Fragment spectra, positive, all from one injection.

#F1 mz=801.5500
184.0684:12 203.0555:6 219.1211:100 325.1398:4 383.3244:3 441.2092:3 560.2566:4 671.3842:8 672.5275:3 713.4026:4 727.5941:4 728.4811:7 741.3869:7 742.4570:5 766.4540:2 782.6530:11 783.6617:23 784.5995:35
Tentatively Irganox 3114, CC(C)(C)c1cc(Cn2c(=O)n(Cc3cc(C(C)(C)C)c(O)c(C(C)(C)C)c3)c(=O)n(Cc3cc(C(C)(C)C)c(O)c(C(C)(C)C)c3)c2=O)cc(C(C)(C)C)c1O or a related isomer (C48H69N3O6, [M+NH4]+). This scan alone may not settle the call. Estimated probability 0.67. Retention 883 s.
Assigned peaks: 203.0555 C8H11O6+
Ranked candidates for C48H69N3O6 [M+NH4]+: 28% Irganox 3114, CC(C)(C)c1cc(Cn2c(=O)n(Cc3cc(C(C)(C)C)c(O)c(C(C)(C)C)c3)c(=O)n(Cc3cc(C(C)(C)C)c(O)c(C(C)(C)C)c3)c2=O)cc(C(C)(C)C)c1O; 72% none of these

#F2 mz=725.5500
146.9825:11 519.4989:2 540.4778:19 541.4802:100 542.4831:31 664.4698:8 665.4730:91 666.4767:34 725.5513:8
Best ion formula, uncertain: C39H77N2NaO6P+. The selected precursor is its M+2 isotope peak. Retention 985 s.

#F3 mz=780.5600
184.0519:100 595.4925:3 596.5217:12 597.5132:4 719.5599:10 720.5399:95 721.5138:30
Probably PC 36:5, C44H78NO8P, as [M+H]+. Retention 1055 s.

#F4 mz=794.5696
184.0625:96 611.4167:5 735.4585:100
Best ion formula, uncertain: C45H81NO8P+. This scan alone may not settle the call. Much of the strong signal is not assigned to this ion. Retention 1077 s.

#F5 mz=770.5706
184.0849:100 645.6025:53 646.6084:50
Best ion formula, uncertain: C43H81NO8P+. Retention 1090 s.

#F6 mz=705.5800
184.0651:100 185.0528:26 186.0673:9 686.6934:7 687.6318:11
Tentative formulas, best first: C40H82O7P+, score 0.24. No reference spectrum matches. Retention 1099 s.

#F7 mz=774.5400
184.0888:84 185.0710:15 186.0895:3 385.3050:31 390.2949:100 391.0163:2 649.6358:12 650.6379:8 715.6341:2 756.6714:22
Best ion formula, uncertain: C45H77NO7P+. This scan alone may not settle the call. Retention 1192 s.

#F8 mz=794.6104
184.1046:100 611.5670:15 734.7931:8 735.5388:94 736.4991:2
Best ion formula, uncertain: C46H85NO7P+. This scan alone may not settle the call. Retention 1199 s.

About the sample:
Acquired on: LTQ Velos ETD
Run type: pooled QC
Method: LC-MS/MS lipidomics positive mode
Study: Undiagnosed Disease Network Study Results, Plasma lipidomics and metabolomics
